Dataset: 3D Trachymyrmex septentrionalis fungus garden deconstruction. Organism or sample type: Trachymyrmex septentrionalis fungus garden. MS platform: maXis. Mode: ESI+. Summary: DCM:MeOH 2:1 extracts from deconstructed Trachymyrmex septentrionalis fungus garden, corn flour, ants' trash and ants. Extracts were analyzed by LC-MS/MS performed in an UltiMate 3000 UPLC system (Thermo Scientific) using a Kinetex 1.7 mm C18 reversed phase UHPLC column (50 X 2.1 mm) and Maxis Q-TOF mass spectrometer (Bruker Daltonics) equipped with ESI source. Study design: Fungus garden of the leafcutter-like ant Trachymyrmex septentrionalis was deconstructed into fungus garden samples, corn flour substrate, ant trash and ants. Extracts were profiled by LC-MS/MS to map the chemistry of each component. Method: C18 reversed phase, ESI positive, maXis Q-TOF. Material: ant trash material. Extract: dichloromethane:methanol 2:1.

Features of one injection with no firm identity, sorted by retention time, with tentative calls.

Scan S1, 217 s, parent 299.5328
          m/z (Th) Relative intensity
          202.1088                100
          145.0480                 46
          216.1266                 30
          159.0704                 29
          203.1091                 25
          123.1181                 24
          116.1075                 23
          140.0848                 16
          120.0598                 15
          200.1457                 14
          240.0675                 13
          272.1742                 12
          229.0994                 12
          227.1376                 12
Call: No annotation.

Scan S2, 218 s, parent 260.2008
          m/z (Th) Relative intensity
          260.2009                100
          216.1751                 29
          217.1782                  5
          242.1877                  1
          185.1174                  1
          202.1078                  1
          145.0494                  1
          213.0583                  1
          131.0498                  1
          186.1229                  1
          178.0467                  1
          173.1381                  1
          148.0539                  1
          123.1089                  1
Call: C17H26NO+; most likely C17H25NO as [M+H]+. No structure assigned. A better scan would help confirm this. (p = 0.84).
Peak assignments: m/z 216.1751 C15H22N+ (C2H4O lost) | m/z 260.2009 C17H26NO+ (precursor)

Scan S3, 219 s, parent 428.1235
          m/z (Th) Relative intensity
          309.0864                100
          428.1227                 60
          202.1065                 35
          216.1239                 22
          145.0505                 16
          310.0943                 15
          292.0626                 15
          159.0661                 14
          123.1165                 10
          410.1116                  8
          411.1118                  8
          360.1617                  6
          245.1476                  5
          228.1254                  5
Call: Small ions: 123.1165 C9H15+.

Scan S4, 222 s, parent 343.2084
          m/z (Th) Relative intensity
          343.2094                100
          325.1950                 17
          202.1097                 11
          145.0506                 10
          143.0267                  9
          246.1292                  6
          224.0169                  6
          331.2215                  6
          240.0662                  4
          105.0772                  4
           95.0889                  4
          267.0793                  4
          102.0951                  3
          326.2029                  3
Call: Ion formula C16H32NaO6+; adduct and structure open. A better scan would help confirm this.

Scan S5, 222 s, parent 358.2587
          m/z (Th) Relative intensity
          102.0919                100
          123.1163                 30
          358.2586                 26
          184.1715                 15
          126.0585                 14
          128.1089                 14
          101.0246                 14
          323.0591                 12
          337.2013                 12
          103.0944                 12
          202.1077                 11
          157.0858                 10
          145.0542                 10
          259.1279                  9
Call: Ion formula probably C19H36NO5+. (p = 0.63).
Peak assignments: m/z 101.0246 C4H5O3+ | m/z 102.0919 C5H12NO+ | m/z 123.1163 C9H15+ | m/z 157.0858 C8H13O3+ | m/z 202.1077 C9H16NO4+ | m/z 358.2586 C19H36NO5+ (precursor)

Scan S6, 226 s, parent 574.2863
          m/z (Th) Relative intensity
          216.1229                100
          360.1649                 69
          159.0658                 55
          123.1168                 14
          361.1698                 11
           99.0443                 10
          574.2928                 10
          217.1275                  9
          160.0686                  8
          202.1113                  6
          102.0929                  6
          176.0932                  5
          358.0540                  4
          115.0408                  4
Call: Ion formula probably C27H44NO12+. (p = 0.78).
Peak assignments: m/z 99.0443 C5H7O2+ | m/z 123.1168 C9H15+ | m/z 159.0658 C7H11O4+ | m/z 176.0932 C7H14NO4+ | m/z 216.1229 C10H18NO4+ | m/z 360.1649 C16H26NO8+ | m/z 574.2928 C27H44NO12+ (precursor)

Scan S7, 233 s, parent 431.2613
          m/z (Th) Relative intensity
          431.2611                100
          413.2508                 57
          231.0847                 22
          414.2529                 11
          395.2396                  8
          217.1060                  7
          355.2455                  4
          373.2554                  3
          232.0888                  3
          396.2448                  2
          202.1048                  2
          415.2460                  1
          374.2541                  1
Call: C20H40NaO8+; most likely C20H40O8 as [M+Na]+. No structure assigned. A better scan would help confirm this. (p = 0.90).
Peak assignments: m/z 217.1060 C8H18NaO5+ | m/z 231.0847 C8H16NaO6+ | m/z 355.2455 C18H36NaO5+ (C2H4O3 lost) | m/z 373.2554 C18H38NaO6+ (C2H2O2 lost) | m/z 413.2508 C20H38NaO7+ (H2O lost) | m/z 431.2611 C20H40NaO8+ (precursor)

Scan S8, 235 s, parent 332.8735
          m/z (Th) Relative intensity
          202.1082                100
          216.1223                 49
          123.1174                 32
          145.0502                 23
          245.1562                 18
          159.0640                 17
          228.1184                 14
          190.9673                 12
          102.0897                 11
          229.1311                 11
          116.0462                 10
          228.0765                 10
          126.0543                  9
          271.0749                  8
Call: Small ions: 123.1174 C9H15+.

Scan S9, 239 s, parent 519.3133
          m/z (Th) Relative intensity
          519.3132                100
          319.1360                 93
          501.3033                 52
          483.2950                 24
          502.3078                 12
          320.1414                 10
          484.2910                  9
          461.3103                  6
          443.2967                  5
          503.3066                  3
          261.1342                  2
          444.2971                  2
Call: Losses from the precursor: H2O to 501.3033, 2 H2O to 483.2950.

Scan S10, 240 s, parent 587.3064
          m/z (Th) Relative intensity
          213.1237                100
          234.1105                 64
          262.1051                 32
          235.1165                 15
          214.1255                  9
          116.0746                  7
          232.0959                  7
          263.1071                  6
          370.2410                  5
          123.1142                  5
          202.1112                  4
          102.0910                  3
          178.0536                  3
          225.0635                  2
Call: C30H43N4O8+; most likely C30H42N4O8 as [M+H]+. No structure assigned. This ion alone may not settle the call. (p = 0.79).
Peak assignments: m/z 213.1237 C10H17N2O3+ | m/z 262.1051 C9H16N3O6+

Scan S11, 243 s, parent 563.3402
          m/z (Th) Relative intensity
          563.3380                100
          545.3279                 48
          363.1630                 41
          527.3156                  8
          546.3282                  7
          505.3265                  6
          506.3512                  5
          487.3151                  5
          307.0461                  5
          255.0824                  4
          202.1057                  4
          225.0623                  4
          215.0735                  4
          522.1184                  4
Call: No confident match or formula.

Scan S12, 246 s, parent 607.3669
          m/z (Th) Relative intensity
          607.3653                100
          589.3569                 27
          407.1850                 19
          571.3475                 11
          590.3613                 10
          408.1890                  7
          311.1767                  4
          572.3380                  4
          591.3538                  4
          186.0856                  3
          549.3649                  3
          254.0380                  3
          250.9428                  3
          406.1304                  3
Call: Losses from the precursor: H2O to 589.3569, 2 H2O to 571.3475.

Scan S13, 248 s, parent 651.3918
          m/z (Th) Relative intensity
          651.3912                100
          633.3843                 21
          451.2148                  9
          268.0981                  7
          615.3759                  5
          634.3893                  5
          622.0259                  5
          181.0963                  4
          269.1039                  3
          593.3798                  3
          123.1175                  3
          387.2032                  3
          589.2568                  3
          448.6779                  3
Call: Losses from the precursor: H2O to 633.3843, 2 H2O to 615.3759. Small ions: 123.1175 C9H15+.

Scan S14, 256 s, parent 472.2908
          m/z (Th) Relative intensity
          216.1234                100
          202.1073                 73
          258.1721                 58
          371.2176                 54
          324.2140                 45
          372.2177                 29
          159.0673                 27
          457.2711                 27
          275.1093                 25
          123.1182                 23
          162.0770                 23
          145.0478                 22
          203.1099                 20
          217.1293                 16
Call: Small ions: 123.1182 C9H15+.

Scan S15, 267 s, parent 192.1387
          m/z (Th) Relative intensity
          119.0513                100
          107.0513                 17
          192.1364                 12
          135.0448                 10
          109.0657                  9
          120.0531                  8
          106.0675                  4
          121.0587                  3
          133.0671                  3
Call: Ion formula C12H18NO+; adduct and structure open. Much of the strong signal is not assigned to this ion.

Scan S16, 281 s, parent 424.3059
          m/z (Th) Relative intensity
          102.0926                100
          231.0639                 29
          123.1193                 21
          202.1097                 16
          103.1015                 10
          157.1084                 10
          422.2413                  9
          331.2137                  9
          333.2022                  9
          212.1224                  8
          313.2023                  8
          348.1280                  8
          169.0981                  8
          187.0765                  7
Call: Ion formula probably C24H42NO5+. (p = 0.87).
Peak assignments: m/z 102.0926 C5H12NO+ | m/z 187.0765 C12H11O2+ | m/z 313.2023 C17H29O5+

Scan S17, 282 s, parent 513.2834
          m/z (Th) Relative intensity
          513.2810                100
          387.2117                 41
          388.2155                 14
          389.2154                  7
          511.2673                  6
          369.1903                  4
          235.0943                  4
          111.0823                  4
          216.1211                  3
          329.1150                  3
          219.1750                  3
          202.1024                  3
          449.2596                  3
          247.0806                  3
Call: Ion formula probably C28H42NaO7+. A better scan would help confirm this.

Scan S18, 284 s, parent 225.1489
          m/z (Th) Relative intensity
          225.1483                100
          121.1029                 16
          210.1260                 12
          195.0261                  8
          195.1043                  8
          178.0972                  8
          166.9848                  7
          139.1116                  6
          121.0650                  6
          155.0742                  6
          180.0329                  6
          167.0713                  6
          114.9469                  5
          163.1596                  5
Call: Ion formula probably C13H21O3+.

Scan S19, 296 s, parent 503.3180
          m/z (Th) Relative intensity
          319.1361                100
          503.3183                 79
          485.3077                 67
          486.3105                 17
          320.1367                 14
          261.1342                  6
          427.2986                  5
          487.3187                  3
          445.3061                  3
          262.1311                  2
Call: C24H48NaO9+; most likely C24H48O9 as [M+Na]+. No structure assigned. (p = 0.83).
Peak assignments: m/z 261.1342 C12H21O6+ | m/z 319.1361 C12H24NaO8+ | m/z 485.3077 C24H46NaO8+ (H2O lost) | m/z 503.3183 C24H48NaO9+ (precursor)

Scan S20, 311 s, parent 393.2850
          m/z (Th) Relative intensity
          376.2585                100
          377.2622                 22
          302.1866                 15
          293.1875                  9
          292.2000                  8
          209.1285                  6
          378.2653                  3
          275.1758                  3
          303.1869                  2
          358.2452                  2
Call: [M+NH4]+ of C21H33N3O3; best candidate, uncertain: CC(C)(C)C(=O)Nc1cc(NC(=O)C(C)(C)C)cc(NC(=O)C(C)(C)C)c1. (p = 0.67).
Chance of each structure for C21H33N3O3 [M+NH4]+: CC(C)(C)C(=O)Nc1cc(NC(=O)C(C)(C)C)cc(NC(=O)C(C)(C)C)c1 0.67 | N-[3,5-bis(2-methylbutanoylamino)phenyl]-2-methylbutanamide, CCC(C)C(=O)Nc1cc(NC(=O)C(C)CC)cc(NC(=O)C(C)CC)c1 0.05 | other 0.28
Peak assignments: m/z 209.1285 C11H17N2O2+ | m/z 293.1875 C16H25N2O3+ | m/z 302.1866 C19H26O3+• | m/z 376.2585 C21H34N3O3+ (NH3 lost)

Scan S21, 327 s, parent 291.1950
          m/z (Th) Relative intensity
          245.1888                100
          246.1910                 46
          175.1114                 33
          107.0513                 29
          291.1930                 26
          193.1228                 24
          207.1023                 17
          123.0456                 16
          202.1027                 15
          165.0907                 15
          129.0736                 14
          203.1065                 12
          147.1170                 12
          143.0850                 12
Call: Ion formula C18H27O3+; adduct and structure open. A better scan would help confirm this.

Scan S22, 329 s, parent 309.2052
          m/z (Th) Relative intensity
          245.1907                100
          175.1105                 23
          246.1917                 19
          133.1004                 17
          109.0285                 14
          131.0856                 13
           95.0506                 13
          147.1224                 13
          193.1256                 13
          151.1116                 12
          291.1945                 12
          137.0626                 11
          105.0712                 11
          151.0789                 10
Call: Ion formula C18H29O4+; adduct and structure open. A better scan would help confirm this. (p = 0.98).
Peak assignments: m/z 105.0712 C8H9+ | m/z 109.0285 C6H5O2+ | m/z 131.0856 C10H11+ | m/z 151.1116 C10H15O+ | m/z 245.1907 C17H25O+ (CH2O2 + H2O lost) | m/z 291.1945 C18H27O3+ (H2O lost)

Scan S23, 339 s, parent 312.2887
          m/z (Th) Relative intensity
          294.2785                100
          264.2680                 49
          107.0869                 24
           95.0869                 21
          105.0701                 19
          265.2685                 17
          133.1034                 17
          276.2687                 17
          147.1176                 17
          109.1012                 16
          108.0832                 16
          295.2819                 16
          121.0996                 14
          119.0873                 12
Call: Tentatively the lipid SPB 19:2;O2 (C19H37NO2, [M+H]+). (p = 0.65).
Peak assignments: m/z 95.0869 C7H11+ | m/z 105.0701 C8H9+ | m/z 107.0869 C8H11+ | m/z 109.1012 C8H13+ | m/z 147.1176 C11H15+ | m/z 264.2680 C18H34N+ (CH4O2 lost) | m/z 276.2687 C19H34N+ (2 H2O lost) | m/z 294.2785 C19H36NO+ (H2O lost)

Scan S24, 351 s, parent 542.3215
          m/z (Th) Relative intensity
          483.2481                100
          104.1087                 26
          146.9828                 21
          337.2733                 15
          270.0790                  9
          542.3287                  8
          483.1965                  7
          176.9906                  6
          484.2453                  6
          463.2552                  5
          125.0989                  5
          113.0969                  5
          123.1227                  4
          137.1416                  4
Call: Tentatively the lipid LPC 18:2 (C26H50NO7P, [M+Na]+). A better scan would help confirm this. (p = 0.54).
Peak assignments: m/z 113.0969 C7H13O+ | m/z 146.9828 C2H5NaO4P+ | m/z 483.2481 C23H41NaO7P+ (C3H9N lost) | m/z 484.2453 C22H40NNaO7P+ (C4H10 lost) | m/z 542.3287 C26H50NNaO7P+ (precursor)

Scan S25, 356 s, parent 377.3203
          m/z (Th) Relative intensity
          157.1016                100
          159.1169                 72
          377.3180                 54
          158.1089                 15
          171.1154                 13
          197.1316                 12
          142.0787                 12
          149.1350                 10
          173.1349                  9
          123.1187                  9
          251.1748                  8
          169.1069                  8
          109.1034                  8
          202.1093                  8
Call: Ranked ion formulas (unconfirmed): C28H41+ (score 0.77, explains 45%). If C28H41+: peaks explained: 197.1316 C15H17+, 159.1169 C12H15+, 157.1016 C12H13+.

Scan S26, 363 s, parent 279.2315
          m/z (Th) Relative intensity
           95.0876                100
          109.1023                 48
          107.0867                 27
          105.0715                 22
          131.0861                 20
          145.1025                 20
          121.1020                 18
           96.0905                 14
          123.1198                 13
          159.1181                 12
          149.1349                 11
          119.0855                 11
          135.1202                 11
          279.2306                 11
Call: Ion formula C18H31O2+; adduct and structure open. A better scan would help confirm this. Much of the strong signal is not assigned to this ion.

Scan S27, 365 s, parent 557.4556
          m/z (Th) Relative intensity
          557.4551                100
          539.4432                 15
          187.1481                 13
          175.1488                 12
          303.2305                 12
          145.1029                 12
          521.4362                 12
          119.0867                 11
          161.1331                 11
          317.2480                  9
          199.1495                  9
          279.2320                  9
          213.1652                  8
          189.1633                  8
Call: Ion formula probably C36H61O4+. (p = 0.81).
Peak assignments: m/z 119.0867 C9H11+ | m/z 161.1331 C12H17+ | m/z 175.1488 C13H19+ | m/z 187.1481 C14H19+ | m/z 189.1633 C14H21+ | m/z 199.1495 C15H19+ | m/z 213.1652 C16H21+ | m/z 279.2320 C18H31O2+ | m/z 317.2480 C21H33O2+ | m/z 521.4362 C36H57O2+ (2 H2O lost) | m/z 557.4551 C36H61O4+ (precursor)

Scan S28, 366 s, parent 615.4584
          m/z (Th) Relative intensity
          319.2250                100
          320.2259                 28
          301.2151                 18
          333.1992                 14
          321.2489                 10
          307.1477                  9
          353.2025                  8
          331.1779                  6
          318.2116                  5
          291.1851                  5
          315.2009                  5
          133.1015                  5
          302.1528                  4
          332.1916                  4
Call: Ion formula C36H64NaO6+; adduct and structure open. A better scan would help confirm this. (p = 0.94).
Peak assignments: m/z 133.1015 C10H13+ | m/z 319.2250 C18H32NaO3+

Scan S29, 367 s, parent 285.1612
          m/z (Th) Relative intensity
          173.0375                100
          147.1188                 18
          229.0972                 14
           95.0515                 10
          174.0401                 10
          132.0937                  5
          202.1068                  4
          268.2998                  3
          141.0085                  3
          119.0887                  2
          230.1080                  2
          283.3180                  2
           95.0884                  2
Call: C15H26O3P+; most likely C15H25O3P as [M+H]+. No structure assigned. A better scan would help confirm this. (p = 0.78).
Peak assignments: m/z 173.0375 C7H10O3P+
